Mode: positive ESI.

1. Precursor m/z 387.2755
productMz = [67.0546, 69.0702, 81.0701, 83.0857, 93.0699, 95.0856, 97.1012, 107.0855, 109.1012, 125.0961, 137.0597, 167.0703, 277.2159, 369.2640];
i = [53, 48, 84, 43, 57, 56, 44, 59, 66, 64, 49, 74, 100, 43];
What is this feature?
C21H39O6+; most likely C21H38O6 as [M+H]+. No structure assigned. Estimated probability 0.74. Elutes at 2.8 min.
Annotated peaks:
  369.2640 C21H37O5+ (H2O lost)
  277.2159 C18H29O2+
  167.0703 C9H11O3+
  137.0597 C8H9O2+
  109.1012 C8H13+
  107.0855 C8H11+
  97.1012 C7H13+
  95.0856 C7H11+
  93.0699 C7H9+
  83.0857 C6H11+
  81.0701 C6H9+
  69.0702 C5H9+
  67.0546 C5H7+

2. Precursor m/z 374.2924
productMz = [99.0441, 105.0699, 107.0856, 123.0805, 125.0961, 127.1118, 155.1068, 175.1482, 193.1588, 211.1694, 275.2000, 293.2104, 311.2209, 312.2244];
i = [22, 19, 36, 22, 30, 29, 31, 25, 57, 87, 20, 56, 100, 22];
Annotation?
Tentative composition C20H40NO5+. This scan alone may not settle the call. Estimated probability 0.66. Elutes at 2.7 min.
Annotated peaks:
  311.2209 C18H31O4+ (C2H9NO lost)
  293.2104 C18H29O3+ (C2H11NO2 lost)
  275.2000 C18H27O2+ (C2H13NO3 lost)
  211.1694 C13H23O2+
  193.1588 C13H21O+
  175.1482 C13H19+
  155.1068 C9H15O2+
  127.1118 C8H15O+
  107.0856 C8H11+
  105.0699 C8H9+
  99.0441 C5H7O2+

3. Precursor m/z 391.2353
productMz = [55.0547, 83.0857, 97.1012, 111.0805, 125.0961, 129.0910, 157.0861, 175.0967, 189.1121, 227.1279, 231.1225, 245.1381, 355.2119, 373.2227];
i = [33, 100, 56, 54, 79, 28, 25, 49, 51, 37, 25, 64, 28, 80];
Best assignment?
Tentative composition C19H35O8+. Elutes at 2.8 min.
Annotated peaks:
  373.2227 C19H33O7+ (H2O lost)
  355.2119 C19H31O6+ (2 H2O lost)
  245.1381 C12H21O5+
  231.1225 C11H19O5+
  227.1279 C12H19O4+
  189.1121 C9H17O4+
  175.0967 C8H15O4+
  157.0861 C8H13O3+
  129.0910 C7H13O2+
  111.0805 C7H11O+
  97.1012 C7H13+
  83.0857 C6H11+
  55.0547 C4H7+

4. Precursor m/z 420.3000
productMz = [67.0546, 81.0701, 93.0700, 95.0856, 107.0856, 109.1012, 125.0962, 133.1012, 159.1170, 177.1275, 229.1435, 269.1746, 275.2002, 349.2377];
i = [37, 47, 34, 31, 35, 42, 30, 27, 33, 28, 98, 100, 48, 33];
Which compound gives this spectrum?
Fragments with one fitting formula: 159.1170 C12H15+, 133.1012 C10H13+, 109.1012 C8H13+, 107.0856 C8H11+, 95.0856 C7H11+, 93.0700 C7H9+, 81.0701 C6H9+, 67.0546 C5H7+. Formula: undetermined. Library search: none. Elutes at 2.7 min.

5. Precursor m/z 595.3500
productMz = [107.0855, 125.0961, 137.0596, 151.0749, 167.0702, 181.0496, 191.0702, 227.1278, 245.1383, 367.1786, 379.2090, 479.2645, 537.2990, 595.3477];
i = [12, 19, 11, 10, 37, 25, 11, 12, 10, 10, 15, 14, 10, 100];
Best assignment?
Fragments with one fitting formula: 107.0855 C8H11+. Formula: undetermined. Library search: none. Elutes at 2.8 min.

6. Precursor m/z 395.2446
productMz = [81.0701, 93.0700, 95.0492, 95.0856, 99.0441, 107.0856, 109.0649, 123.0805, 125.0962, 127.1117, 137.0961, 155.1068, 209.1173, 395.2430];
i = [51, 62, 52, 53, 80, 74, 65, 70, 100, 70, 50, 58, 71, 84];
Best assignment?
Tentative composition C22H35O6+. Estimated probability 0.67. Elutes at 2.8 min.
Annotated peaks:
  395.2430 C22H35O6+ (precursor)
  209.1173 C12H17O3+
  155.1068 C9H15O2+
  137.0961 C9H13O+
  127.1117 C8H15O+
  109.0649 C7H9O+
  107.0856 C8H11+
  99.0441 C5H7O2+
  95.0856 C7H11+
  95.0492 C6H7O+
  93.0700 C7H9+
  81.0701 C6H9+

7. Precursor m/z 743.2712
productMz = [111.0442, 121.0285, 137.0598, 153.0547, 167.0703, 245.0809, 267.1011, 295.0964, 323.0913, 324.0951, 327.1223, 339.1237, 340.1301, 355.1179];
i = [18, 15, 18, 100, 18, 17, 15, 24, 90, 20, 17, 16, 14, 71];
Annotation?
Formula candidates: C29H47N2O20+, score 0.15; C41H43O13+, score 0.15; C34H47O18+, score 0.11. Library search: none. Elutes at 2.8 min.

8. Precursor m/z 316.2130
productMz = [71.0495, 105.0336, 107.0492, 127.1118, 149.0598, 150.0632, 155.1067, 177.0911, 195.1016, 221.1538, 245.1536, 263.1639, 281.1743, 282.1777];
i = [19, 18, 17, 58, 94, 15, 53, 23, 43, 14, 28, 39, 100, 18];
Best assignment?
C16H30NO5+; most likely C16H26O5 as [M+NH4]+. No structure assigned. Estimated probability 0.77. Elutes at 2.8 min.
Annotated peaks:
  281.1743 C16H25O4+ (H2O + NH3 lost)
  263.1639 C16H23O3+ (2 H2O + NH3 lost)
  245.1536 C16H21O2+ (H9NO3 lost)
  221.1538 C14H21O2+ (C2H9NO3 lost)
  155.1067 C9H15O2+
  149.0598 C9H9O2+
  127.1118 C8H15O+
  107.0492 C7H7O+
  105.0336 C7H5O+
  71.0495 C4H7O+

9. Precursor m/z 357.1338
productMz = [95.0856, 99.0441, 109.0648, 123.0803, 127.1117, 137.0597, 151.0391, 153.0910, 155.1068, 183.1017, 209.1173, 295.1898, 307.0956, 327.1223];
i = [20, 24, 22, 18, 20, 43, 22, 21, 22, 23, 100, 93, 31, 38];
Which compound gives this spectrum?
[M+H]+ of C20H20O6; a weak lead is Balanophonin, COc1cc(C2Oc3c(OC)cc(C=CC=O)cc3C2CO)ccc1O or something close to it. Estimated probability 0.50. Elutes at 2.7 min.
Ranked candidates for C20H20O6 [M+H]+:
  Balanophonin, COc1cc(C2Oc3c(OC)cc(C=CC=O)cc3C2CO)ccc1O (29%)
  none of these (71%)
Annotated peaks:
  327.1223 C19H19O5+ (CH2O lost)
  307.0956 C19H15O4+ (CH6O2 lost)
  209.1173 C12H17O3+
  183.1017 C10H15O3+
  155.1068 C9H15O2+
  153.0910 C9H13O2+
  151.0391 C8H7O3+
  137.0597 C8H9O2+
  127.1117 C8H15O+
  109.0648 C7H9O+
  99.0441 C5H7O2+
  95.0856 C7H11+

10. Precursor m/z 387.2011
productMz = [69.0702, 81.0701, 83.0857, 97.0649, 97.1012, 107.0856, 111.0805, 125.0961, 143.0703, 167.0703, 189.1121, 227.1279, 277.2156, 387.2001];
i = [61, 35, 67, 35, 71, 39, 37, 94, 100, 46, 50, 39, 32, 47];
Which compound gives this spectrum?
C19H31O8+; most likely C19H30O8 as [M+H]+. No structure assigned. Estimated probability 0.77. Elutes at 2.8 min.
Annotated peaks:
  387.2001 C19H31O8+ (precursor)
  227.1279 C12H19O4+
  189.1121 C9H17O4+
  167.0703 C9H11O3+
  143.0703 C7H11O3+
  111.0805 C7H11O+
  107.0856 C8H11+
  97.1012 C7H13+
  97.0649 C6H9O+
  83.0857 C6H11+
  81.0701 C6H9+
  69.0702 C5H9+

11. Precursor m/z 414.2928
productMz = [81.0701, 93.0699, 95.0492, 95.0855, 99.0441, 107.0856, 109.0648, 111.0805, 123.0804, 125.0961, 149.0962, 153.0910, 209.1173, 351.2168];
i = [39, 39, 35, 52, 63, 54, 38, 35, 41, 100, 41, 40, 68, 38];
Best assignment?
Fragments with one fitting formula: 107.0856 C8H11+, 95.0855 C7H11+, 93.0699 C7H9+, 81.0701 C6H9+. Formula: undetermined. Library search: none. Elutes at 2.9 min.

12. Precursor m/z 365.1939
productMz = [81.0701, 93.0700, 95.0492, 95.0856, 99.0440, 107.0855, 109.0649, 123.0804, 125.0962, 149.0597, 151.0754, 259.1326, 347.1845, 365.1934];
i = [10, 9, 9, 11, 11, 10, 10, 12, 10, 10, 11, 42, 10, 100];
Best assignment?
Tentative composition C20H29O6+. This scan alone may not settle the call. Estimated probability 0.81. Elutes at 2.8 min.
Annotated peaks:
  365.1934 C20H29O6+ (precursor)
  347.1845 C20H27O5+ (H2O lost)
  259.1326 C16H19O3+
  151.0754 C9H11O2+
  149.0597 C9H9O2+
  109.0649 C7H9O+
  107.0855 C8H11+
  99.0440 C5H7O2+
  95.0856 C7H11+
  95.0492 C6H7O+
  93.0700 C7H9+
  81.0701 C6H9+

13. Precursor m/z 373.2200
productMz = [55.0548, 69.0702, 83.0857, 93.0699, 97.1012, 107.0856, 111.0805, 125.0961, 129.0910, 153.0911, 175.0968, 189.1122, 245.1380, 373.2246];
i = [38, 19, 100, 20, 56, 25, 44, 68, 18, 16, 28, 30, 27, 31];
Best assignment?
C19H33O7+; most likely C19H32O7 as [M+H]+. No structure assigned. Estimated probability 0.71. Elutes at 2.8 min.
Annotated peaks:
  373.2246 C19H33O7+ (precursor)
  245.1380 C12H21O5+
  189.1122 C9H17O4+
  175.0968 C8H15O4+
  153.0911 C9H13O2+
  129.0910 C7H13O2+
  111.0805 C7H11O+
  107.0856 C8H11+
  97.1012 C7H13+
  93.0699 C7H9+
  83.0857 C6H11+
  69.0702 C5H9+
  55.0548 C4H7+

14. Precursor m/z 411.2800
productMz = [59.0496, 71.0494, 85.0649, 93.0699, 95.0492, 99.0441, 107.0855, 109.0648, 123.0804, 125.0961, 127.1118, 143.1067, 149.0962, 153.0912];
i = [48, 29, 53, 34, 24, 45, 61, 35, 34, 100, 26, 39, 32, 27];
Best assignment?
Fragments with one fitting formula: 107.0855 C8H11+, 93.0699 C7H9+, 59.0496 C3H7O+. Formula: undetermined. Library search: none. Elutes at 2.9 min.

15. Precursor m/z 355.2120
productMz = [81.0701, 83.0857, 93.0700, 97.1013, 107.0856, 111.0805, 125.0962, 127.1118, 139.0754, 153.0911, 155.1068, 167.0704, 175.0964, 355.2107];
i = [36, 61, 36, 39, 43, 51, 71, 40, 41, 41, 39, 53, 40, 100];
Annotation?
Tentative composition C19H31O6+. Estimated probability 0.81. Elutes at 2.8 min.
Annotated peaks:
  355.2107 C19H31O6+ (precursor)
  175.0964 C8H15O4+
  167.0704 C9H11O3+
  155.1068 C9H15O2+
  153.0911 C9H13O2+
  139.0754 C8H11O2+
  127.1118 C8H15O+
  111.0805 C7H11O+
  107.0856 C8H11+
  97.1013 C7H13+
  93.0700 C7H9+
  83.0857 C6H11+
  81.0701 C6H9+

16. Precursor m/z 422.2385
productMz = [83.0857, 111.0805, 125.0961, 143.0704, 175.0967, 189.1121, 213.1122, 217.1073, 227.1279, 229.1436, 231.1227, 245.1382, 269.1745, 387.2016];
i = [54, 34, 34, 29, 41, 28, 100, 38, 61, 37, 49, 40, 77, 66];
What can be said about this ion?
Tentative composition C19H36NO9+. Elutes at 2.8 min.
Annotated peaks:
  387.2016 C19H31O8+ (H2O + NH3 lost)
  269.1745 C15H25O4+
  245.1382 C12H21O5+
  231.1227 C11H19O5+
  229.1436 C12H21O4+
  227.1279 C12H19O4+
  217.1073 C10H17O5+
  213.1122 C11H17O4+
  189.1121 C9H17O4+
  175.0967 C8H15O4+
  143.0704 C7H11O3+
  111.0805 C7H11O+
  83.0857 C6H11+

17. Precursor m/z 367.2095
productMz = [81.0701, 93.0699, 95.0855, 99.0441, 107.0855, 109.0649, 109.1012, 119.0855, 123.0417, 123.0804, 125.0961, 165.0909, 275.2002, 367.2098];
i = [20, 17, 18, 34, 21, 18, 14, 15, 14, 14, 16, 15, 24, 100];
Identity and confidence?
C20H31O6+; most likely C20H30O6 as [M+H]+. No structure assigned. This scan alone may not settle the call. Estimated probability 0.73. Elutes at 2.7 min.
Annotated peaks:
  367.2098 C20H31O6+ (precursor)
  275.2002 C18H27O2+ (C2H4O4 lost)
  165.0909 C10H13O2+
  119.0855 C9H11+
  109.1012 C8H13+
  109.0649 C7H9O+
  107.0855 C8H11+
  99.0441 C5H7O2+
  95.0855 C7H11+
  93.0699 C7H9+
  81.0701 C6H9+

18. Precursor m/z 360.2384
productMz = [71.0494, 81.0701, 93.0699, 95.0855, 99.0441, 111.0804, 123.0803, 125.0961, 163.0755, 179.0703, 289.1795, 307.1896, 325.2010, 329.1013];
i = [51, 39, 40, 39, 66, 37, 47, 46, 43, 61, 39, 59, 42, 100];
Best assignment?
C18H34NO6+; most likely C18H30O6 as [M+NH4]+. No structure assigned. Estimated probability 0.93. Elutes at 2.7 min.
Annotated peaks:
  325.2010 C18H29O5+ (H2O + NH3 lost)
  307.1896 C18H27O4+ (2 H2O + NH3 lost)
  289.1795 C18H25O3+ (H9NO3 lost)
  179.0703 C10H11O3+
  163.0755 C10H11O2+
  111.0804 C7H11O+
  99.0441 C5H7O2+
  95.0855 C7H11+
  93.0699 C7H9+
  81.0701 C6H9+
  71.0494 C4H7O+

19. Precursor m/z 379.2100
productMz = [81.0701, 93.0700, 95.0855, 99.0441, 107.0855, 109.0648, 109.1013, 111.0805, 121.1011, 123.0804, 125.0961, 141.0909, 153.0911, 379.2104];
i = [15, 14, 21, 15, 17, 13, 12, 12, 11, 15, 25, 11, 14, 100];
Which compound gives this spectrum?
Tentative composition C19H32NaO6+. This ion alone may not settle the call. Estimated probability 0.82. Elutes at 2.8 min.
Annotated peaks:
  379.2104 C19H32NaO6+ (precursor)
  153.0911 C9H13O2+
  141.0909 C8H13O2+
  111.0805 C7H11O+
  109.1013 C8H13+
  109.0648 C7H9O+
  107.0855 C8H11+
  99.0441 C5H7O2+
  95.0855 C7H11+
  93.0700 C7H9+
  81.0701 C6H9+

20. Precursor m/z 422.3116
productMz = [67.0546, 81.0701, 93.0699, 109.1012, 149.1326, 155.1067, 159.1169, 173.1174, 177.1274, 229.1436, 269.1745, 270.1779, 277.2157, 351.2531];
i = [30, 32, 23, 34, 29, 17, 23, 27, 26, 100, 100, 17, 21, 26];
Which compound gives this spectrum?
C21H44NO7+; most likely C21H40O7 as [M+NH4]+. No structure assigned. Likely class: Fatty Acyls. Estimated probability 0.90. Elutes at 2.8 min.
Annotated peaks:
  351.2531 C21H35O4+ (H9NO3 lost)
  277.2157 C18H29O2+
  229.1436 C12H21O4+
  177.1274 C12H17O+
  173.1174 C9H17O3+
  159.1169 C12H15+
  155.1067 C9H15O2+
  149.1326 C11H17+
  109.1012 C8H13+
  93.0699 C7H9+
  81.0701 C6H9+
  67.0546 C5H7+

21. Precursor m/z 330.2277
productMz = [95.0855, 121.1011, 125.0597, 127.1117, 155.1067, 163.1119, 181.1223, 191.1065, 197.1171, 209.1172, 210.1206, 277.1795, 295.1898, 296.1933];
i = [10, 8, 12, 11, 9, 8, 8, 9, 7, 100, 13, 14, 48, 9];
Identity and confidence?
C17H32NO5+; most likely C17H28O5 as [M+NH4]+. No structure assigned. Some main peaks are unassigned, so the spectrum may be mixed. Elutes at 2.9 min.

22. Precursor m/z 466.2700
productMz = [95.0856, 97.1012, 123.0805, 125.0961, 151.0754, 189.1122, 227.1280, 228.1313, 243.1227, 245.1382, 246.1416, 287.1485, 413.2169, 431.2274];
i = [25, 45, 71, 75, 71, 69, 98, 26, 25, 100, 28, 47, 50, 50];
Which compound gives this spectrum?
Fragments with one fitting formula: 97.1012 C7H13+, 95.0856 C7H11+. Formula: undetermined. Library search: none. Elutes at 2.7 min.

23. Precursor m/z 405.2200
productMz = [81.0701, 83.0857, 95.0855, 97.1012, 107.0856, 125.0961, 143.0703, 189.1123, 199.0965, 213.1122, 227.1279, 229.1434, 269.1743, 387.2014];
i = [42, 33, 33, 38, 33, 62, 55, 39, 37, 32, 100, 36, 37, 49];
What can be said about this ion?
Fragments with one fitting formula: 107.0856 C8H11+, 97.1012 C7H13+, 95.0855 C7H11+, 83.0857 C6H11+, 81.0701 C6H9+. Formula: undetermined. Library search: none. Elutes at 2.8 min.

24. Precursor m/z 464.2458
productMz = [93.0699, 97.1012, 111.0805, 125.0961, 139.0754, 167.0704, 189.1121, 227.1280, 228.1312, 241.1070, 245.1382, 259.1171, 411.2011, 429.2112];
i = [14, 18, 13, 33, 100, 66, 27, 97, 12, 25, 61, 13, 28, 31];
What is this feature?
Tentative composition C21H38NO10+. Elutes at 2.7 min.
Annotated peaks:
  429.2112 C21H33O9+ (H2O + NH3 lost)
  411.2011 C21H31O8+ (2 H2O + NH3 lost)
  259.1171 C12H19O6+
  245.1382 C12H21O5+
  241.1070 C12H17O5+
  227.1280 C12H19O4+
  189.1121 C9H17O4+
  167.0704 C9H11O3+
  139.0754 C8H11O2+
  111.0805 C7H11O+
  97.1012 C7H13+
  93.0699 C7H9+

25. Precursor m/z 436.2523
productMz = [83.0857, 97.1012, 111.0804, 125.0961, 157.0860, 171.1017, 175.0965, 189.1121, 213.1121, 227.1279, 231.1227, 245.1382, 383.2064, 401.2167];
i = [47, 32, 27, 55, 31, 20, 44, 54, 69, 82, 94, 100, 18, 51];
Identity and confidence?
Tentative composition C20H38NO9+. Elutes at 2.9 min.
Annotated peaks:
  401.2167 C20H33O8+ (H2O + NH3 lost)
  383.2064 C20H31O7+ (2 H2O + NH3 lost)
  245.1382 C12H21O5+
  231.1227 C11H19O5+
  227.1279 C12H19O4+
  213.1121 C11H17O4+
  189.1121 C9H17O4+
  175.0965 C8H15O4+
  171.1017 C9H15O3+
  157.0860 C8H13O3+
  111.0804 C7H11O+
  97.1012 C7H13+
  83.0857 C6H11+

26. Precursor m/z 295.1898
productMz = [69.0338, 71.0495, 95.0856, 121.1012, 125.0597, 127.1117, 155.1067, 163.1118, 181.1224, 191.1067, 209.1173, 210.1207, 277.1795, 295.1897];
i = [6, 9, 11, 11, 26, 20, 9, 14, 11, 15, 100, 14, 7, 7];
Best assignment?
C17H27O4+; most likely C17H26O4 as [M+H]+. No structure assigned. Estimated probability 0.86. Elutes at 2.8 min.
Annotated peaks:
  295.1897 C17H27O4+ (precursor)
  277.1795 C17H25O3+ (H2O lost)
  209.1173 C12H17O3+ (C5H10O lost)
  191.1067 C12H15O2+
  181.1224 C11H17O2+
  163.1118 C11H15O+
  155.1067 C9H15O2+
  127.1117 C8H15O+
  125.0597 C7H9O2+
  95.0856 C7H11+
  71.0495 C4H7O+
  69.0338 C4H5O+

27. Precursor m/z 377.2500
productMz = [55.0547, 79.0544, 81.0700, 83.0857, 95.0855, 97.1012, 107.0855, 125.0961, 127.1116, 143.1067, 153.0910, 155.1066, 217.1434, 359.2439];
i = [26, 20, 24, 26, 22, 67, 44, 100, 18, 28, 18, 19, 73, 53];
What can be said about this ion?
Tentative composition C19H37O7+. Elutes at 2.9 min.
Annotated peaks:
  359.2439 C19H35O6+ (H2O lost)
  217.1434 C11H21O4+
  155.1066 C9H15O2+
  153.0910 C9H13O2+
  143.1067 C8H15O2+
  127.1116 C8H15O+
  107.0855 C8H11+
  97.1012 C7H13+
  95.0855 C7H11+
  83.0857 C6H11+
  81.0700 C6H9+
  79.0544 C6H7+
  55.0547 C4H7+

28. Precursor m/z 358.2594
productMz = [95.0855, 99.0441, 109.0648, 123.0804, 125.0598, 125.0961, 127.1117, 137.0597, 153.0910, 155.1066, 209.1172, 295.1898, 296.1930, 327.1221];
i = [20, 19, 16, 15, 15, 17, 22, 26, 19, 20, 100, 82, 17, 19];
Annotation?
Tentative composition C19H36NO5+. Estimated probability 0.64. Elutes at 2.7 min.
Annotated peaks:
  295.1898 C17H27O4+ (C2H9NO lost)
  155.1066 C9H15O2+
  153.0910 C9H13O2+
  137.0597 C8H9O2+
  127.1117 C8H15O+
  125.0598 C7H9O2+
  109.0648 C7H9O+
  99.0441 C5H7O2+
  95.0855 C7H11+

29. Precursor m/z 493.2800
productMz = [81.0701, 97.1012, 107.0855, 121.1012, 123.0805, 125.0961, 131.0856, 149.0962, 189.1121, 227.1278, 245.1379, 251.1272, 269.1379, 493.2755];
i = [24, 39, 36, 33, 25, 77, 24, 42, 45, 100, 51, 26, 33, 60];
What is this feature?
Fragments with one fitting formula: 131.0856 C10H11+, 107.0855 C8H11+, 97.1012 C7H13+, 81.0701 C6H9+. Formula candidates: C27H41O8+, score 0.49. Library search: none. Elutes at 2.8 min.

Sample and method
Sample origin: Homo sapiens
Instrument: Q Exactive
Run details: extract: ethanol-water (9:1); material: arm skin swab; time: day 4; method: C18 reverse phase, positive ESI, Q Exactive
Tags: SEED, untargeted metabolomics, fecal
